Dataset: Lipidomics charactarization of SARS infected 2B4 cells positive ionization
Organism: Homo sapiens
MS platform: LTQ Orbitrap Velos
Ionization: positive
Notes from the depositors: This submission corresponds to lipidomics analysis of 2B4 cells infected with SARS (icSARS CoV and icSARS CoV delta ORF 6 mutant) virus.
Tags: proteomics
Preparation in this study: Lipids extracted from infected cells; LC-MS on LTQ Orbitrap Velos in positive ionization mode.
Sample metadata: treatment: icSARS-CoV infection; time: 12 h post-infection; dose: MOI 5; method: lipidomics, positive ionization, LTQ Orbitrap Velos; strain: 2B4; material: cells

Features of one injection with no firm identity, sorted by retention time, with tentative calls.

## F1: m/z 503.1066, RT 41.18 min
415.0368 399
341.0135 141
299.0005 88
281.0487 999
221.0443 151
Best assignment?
Likely siloxane background ion. This scan alone may not settle the call.

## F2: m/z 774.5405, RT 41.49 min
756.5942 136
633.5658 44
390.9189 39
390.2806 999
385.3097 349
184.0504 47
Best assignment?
Ion formula probably C45H77NO7P+. Class: Glycerophospholipids. This scan alone may not settle the call.
Peak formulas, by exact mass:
385.3097: C26H41O2+
390.2806: C27H36NO+

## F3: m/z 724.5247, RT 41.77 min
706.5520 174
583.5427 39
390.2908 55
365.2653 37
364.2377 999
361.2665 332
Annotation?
Ion formula probably C41H75NO7P+. This scan alone may not settle the call.

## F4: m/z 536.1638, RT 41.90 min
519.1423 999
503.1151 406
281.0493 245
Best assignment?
Likely siloxane background ion. This scan alone may not settle the call.

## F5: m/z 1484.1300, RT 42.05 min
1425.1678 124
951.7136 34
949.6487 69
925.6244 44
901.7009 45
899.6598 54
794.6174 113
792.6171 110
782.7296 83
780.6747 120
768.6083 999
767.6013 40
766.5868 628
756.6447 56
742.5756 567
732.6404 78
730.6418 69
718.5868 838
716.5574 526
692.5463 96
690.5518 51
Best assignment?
Ion formula probably C84H161N2O14P2+. This ion alone may not settle the call. Some main peaks are unassigned, so the spectrum may be mixed.

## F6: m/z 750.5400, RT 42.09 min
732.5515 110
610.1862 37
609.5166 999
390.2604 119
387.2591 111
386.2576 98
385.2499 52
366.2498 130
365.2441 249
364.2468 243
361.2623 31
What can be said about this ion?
Ion C43H77NO7P+, likely [M+H]+ of C43H76NO7P; structure open.
Peak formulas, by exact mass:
364.2468: C21H34NO4+
365.2441: C18H38O5P+

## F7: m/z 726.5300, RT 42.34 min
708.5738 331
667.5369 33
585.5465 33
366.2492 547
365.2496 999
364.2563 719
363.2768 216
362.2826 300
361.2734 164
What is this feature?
Ion formula probably C41H75NO7P+. What was isolated is the M+2 isotope of that ion.

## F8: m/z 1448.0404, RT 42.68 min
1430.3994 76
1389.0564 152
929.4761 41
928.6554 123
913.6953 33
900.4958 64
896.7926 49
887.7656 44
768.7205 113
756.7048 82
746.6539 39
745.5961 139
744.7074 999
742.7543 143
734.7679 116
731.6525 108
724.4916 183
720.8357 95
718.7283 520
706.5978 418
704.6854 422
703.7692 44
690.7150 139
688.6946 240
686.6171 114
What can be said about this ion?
Ion formula probably C82H149N2O14P2+. This ion alone may not settle the call. Some main peaks are unassigned, so the spectrum may be mixed.

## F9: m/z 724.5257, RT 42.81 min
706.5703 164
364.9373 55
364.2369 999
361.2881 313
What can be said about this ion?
Ion formula probably C41H75NO7P+. Class: Glycerophospholipids. This scan alone may not settle the call.

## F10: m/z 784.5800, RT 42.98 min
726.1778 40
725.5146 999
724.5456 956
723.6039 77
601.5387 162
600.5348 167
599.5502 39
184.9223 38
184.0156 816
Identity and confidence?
Ion C44H83NO8P+, likely [M+H]+ of C44H82NO8P; structure open. This scan alone may not settle the call.
Peak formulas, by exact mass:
184.0156: C7H7NO3P+
600.5348: C39H70NO3+ loss of C5H13O5P
725.5146: C41H74O8P+ loss of C3H9N

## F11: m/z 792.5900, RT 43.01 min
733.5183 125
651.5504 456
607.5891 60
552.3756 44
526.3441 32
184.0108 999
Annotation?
Ion formula probably C46H83NO7P+. This scan alone may not settle the call. Some main peaks are unassigned, so the spectrum may be mixed.

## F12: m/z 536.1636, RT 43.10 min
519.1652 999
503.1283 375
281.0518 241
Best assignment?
Likely siloxane background ion. This scan alone may not settle the call.

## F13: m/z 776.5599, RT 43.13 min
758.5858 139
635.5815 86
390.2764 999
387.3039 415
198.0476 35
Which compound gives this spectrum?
Ion formula probably C45H79NO7P+. This scan alone may not settle the call.

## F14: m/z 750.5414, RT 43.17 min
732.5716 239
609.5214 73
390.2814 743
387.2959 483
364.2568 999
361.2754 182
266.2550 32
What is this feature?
Ion formula C43H77NO7P+; adduct and structure open. This scan alone may not settle the call.

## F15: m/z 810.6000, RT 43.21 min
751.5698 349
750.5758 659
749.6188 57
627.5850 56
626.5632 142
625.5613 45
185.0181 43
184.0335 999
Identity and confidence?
Ion formula probably C46H85NO8P+. This scan alone may not settle the call.

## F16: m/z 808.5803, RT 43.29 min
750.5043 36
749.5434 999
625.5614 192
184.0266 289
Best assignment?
Ion C44H84NNaO8P+, likely [M+Na]+ of C44H84NO8P; structure open. This scan alone may not settle the call.
Peak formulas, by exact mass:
625.5614: C37H79NaO3P+ loss of C7H5NO5

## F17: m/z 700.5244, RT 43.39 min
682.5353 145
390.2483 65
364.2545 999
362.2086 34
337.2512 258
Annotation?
Ion formula probably C39H75NO7P+. This scan alone may not settle the call.

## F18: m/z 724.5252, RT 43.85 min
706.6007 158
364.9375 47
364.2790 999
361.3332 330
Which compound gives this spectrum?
Ion formula probably C41H75NO7P+. This scan alone may not settle the call.

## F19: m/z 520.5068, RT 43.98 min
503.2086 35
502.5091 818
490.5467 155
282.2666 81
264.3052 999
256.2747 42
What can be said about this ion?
Ion formula C34H66NO2+; adduct and structure open. This scan alone may not settle the call. Some main peaks are unassigned, so the spectrum may be mixed.
